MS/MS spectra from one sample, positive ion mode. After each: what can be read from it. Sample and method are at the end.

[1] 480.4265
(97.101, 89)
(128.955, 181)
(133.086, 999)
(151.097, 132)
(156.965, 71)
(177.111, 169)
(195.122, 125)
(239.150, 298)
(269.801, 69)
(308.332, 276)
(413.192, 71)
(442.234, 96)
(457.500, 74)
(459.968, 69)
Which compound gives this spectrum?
Best ion formula, uncertain: C26H58NO6+. A better scan would help confirm this. Retention 1735 s.
Candidates for C26H54O6 [M+NH4]+, with the chance of each: 2-[2-[2-[2-(2-hexadecoxyethoxy)ethoxy]ethoxy]ethoxy]ethanol, CCCCCCCCCCCCCCCCOCCOCCOCCOCCOCCO 21%; not listed 79%
Peak assignments: 97.101 C7H13+; 151.097 C6H15O4+; 195.122 C8H19O5+; 239.150 C10H23O6+

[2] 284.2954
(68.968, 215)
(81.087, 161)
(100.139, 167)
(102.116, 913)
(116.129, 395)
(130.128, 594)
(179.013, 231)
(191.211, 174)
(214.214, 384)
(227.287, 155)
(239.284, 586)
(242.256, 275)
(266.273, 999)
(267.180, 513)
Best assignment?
Best ion formula, uncertain: C18H38NO+. Retention 1738 s.

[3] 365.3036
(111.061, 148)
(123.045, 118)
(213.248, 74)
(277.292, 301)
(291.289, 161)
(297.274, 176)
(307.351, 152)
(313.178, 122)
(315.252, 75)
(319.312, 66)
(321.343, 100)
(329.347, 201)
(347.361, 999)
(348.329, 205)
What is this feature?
Best ion formula, uncertain: C21H42NaO3+. This ion alone may not settle the call. Much of the strong signal is not assigned to this ion. Retention 1740 s.

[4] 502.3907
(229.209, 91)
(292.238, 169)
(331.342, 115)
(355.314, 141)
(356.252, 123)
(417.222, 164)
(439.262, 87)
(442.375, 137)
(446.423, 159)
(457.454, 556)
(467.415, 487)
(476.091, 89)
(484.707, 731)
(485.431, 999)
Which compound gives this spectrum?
Best ion formula, uncertain: C31H52NO4+. A better scan would help confirm this. Much of the strong signal is not assigned to this ion. Retention 1744 s.

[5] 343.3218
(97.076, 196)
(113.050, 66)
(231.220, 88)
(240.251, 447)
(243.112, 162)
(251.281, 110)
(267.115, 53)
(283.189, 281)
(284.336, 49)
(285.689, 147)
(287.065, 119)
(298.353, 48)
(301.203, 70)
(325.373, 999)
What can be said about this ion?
Best ion formula, uncertain: C21H43O3+. A better scan would help confirm this. Much of the strong signal is not assigned to this ion. Retention 1748 s.

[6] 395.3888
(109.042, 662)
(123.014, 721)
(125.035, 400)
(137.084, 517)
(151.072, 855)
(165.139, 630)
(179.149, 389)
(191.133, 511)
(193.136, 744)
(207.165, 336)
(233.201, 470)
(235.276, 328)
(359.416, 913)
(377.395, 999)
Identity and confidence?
Ion formula C26H51O2+; adduct and structure open. A better scan would help confirm this. Much of the strong signal is not assigned to this ion. Retention 1757 s.

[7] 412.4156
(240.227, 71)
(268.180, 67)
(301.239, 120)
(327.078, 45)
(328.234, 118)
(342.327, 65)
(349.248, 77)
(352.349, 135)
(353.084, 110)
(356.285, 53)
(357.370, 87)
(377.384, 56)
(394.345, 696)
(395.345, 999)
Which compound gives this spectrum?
Best ion formula, uncertain: C26H54NO2+. Much of the strong signal is not assigned to this ion. Retention 1768 s.

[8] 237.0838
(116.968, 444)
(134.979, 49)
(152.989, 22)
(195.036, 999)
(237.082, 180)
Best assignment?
Reads as calcium adduct ion (CaC8H21O3S+). Retention 1768 s.

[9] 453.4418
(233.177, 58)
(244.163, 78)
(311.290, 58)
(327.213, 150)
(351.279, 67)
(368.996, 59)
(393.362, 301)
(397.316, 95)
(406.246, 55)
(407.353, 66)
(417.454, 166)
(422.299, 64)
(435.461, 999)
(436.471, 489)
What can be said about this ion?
Best ion formula, uncertain: C28H57N2O2+. A better scan would help confirm this. Much of the strong signal is not assigned to this ion. Retention 1770 s.

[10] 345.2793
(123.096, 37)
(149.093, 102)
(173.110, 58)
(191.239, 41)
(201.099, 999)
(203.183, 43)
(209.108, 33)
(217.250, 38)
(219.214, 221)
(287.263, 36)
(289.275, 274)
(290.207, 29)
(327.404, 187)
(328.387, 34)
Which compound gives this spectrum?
Ion formula C23H37O2+; adduct and structure open. A better scan would help confirm this. Much of the strong signal is not assigned to this ion. Retention 1774 s.

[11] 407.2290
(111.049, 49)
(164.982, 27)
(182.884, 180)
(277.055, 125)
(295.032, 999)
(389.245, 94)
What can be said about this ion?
Ion formula C20H39O4S2+; adduct and structure open. A better scan would help confirm this. Much of the strong signal is not assigned to this ion. Retention 1778 s.

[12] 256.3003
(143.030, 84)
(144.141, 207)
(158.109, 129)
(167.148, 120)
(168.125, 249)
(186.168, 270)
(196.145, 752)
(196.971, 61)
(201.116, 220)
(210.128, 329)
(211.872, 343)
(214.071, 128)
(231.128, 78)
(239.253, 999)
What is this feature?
Best ion formula, uncertain: C17H38N+. Much of the strong signal is not assigned to this ion. Retention 1781 s.

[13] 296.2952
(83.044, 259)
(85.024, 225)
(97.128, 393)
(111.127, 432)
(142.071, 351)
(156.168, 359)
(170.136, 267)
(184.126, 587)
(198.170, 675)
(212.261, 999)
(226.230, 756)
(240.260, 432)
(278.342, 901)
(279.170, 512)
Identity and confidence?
Best ion formula, uncertain: C19H38NO+. Much of the strong signal is not assigned to this ion. Retention 1786 s.

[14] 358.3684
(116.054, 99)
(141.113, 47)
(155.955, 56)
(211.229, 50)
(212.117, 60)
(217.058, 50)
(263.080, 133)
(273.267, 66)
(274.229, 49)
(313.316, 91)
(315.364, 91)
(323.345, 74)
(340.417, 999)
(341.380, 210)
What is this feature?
Best ion formula, uncertain: C22H48NO2+. Much of the strong signal is not assigned to this ion. Retention 1787 s.

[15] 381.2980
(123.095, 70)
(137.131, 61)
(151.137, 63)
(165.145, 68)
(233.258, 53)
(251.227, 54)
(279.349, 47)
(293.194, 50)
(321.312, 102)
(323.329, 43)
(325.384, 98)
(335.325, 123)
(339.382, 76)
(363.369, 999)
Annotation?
Best ion formula, uncertain: C21H42NaO4+. This ion alone may not settle the call. Much of the strong signal is not assigned to this ion. Retention 1788 s.

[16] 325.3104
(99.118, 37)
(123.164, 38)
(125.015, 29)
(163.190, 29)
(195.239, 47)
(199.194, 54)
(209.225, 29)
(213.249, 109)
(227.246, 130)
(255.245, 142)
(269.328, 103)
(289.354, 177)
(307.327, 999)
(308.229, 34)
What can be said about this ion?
Ion formula C21H41O2+; adduct and structure open. A better scan would help confirm this. Much of the strong signal is not assigned to this ion. Retention 1797 s.

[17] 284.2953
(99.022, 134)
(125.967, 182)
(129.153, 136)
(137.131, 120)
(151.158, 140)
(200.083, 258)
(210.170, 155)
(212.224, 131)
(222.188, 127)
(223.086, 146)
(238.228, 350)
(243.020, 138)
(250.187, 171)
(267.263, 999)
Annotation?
Best ion formula, uncertain: C18H38NO+. Much of the strong signal is not assigned to this ion. Retention 1801 s.

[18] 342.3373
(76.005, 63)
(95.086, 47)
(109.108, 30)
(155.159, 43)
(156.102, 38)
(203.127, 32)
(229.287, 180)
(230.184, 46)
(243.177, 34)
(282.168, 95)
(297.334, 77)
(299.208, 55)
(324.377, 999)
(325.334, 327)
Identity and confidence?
Best ion formula, uncertain: C21H44NO2+. Much of the strong signal is not assigned to this ion. Retention 1803 s.

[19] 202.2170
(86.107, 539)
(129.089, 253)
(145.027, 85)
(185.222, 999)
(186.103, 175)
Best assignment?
Best ion formula, uncertain: C12H28NO+. Much of the strong signal is not assigned to this ion. Retention 1804 s.

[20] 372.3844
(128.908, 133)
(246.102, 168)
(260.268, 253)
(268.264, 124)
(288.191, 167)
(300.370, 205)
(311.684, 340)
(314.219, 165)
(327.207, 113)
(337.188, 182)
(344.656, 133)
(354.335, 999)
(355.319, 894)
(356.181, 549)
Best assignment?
Best ion formula, uncertain: C23H50NO2+. Much of the strong signal is not assigned to this ion. Retention 1805 s.

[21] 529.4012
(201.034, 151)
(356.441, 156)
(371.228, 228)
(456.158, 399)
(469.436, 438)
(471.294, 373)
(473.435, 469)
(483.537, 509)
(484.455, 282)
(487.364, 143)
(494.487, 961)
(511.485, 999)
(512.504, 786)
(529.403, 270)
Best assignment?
Best ion formula, uncertain: C32H53N2O4+. A better scan would help confirm this. Much of the strong signal is not assigned to this ion. Retention 1813 s.

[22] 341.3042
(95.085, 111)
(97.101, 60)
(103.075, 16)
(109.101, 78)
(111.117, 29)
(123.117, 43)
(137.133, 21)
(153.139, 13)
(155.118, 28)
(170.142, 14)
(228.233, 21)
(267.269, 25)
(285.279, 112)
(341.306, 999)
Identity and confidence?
Likely the lipid MG 18:0 (C21H42O4, [M+H-H2O]+). Retention 1815 s.
Peak assignments: 95.085 C7H11+; 97.101 C7H13+; 103.075 C5H11O2+; 109.101 C8H13+; 111.117 C8H15+; 123.117 C9H15+; 137.133 C10H17+; 267.269 C18H35O+ (C3H6O2 lost); 285.279 C18H37O2+ (C3H4O lost); 341.306 C21H41O3+ precursor

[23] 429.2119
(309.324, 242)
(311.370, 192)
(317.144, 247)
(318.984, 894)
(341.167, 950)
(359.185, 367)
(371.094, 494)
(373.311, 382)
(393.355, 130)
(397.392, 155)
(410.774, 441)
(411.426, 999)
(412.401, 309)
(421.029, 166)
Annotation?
Best ion formula, uncertain: C20H38NaO4S2+. This ion alone may not settle the call. Much of the strong signal is not assigned to this ion. Retention 1817 s.

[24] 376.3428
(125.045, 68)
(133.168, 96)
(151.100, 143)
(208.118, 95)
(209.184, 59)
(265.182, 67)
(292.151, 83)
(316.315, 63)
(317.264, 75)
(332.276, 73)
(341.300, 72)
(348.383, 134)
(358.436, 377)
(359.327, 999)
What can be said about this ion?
Best ion formula, uncertain: C21H46NO4+. A better scan would help confirm this. Much of the strong signal is not assigned to this ion. Retention 1821 s.

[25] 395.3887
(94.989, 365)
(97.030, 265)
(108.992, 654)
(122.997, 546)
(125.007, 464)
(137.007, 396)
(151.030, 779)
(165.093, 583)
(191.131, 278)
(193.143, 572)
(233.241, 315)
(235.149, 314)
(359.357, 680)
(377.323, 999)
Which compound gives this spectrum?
Ion formula C26H51O2+; adduct and structure open. A better scan would help confirm this. Much of the strong signal is not assigned to this ion. Retention 1822 s.

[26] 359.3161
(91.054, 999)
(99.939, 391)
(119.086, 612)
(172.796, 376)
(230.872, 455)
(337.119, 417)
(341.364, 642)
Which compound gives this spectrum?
Best ion formula, uncertain: C21H43O4+. A better scan would help confirm this. Retention 1823 s.

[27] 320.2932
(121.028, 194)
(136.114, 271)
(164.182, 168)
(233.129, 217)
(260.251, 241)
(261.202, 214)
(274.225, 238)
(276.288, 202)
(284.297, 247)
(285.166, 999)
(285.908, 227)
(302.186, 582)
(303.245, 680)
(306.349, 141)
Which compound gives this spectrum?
Best ion formula, uncertain: C19H39NNaO+. This ion alone may not settle the call. Much of the strong signal is not assigned to this ion. Retention 1829 s.

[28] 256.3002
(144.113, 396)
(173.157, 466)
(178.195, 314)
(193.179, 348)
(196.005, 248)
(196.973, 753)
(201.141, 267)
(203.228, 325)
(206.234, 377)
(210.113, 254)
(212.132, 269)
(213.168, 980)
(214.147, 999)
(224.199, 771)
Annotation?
Best ion formula, uncertain: C17H38N+. Much of the strong signal is not assigned to this ion. Retention 1839 s.

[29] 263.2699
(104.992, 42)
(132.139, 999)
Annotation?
Best ion formula, uncertain: C14H35N2O2+. Retention 1839 s.
Peak assignments: 132.139 C7H18NO+

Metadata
Organism or sample type: Homo sapiens
Acquired on: LTQ Orbitrap Velos
Sample: method: lipidomics LC-MS/MS, positive mode, HSS T3, LTQ Orbitrap Velos; treatment: mock infection (no virus); material: primary lung fibroblasts; time: 24 h
Title: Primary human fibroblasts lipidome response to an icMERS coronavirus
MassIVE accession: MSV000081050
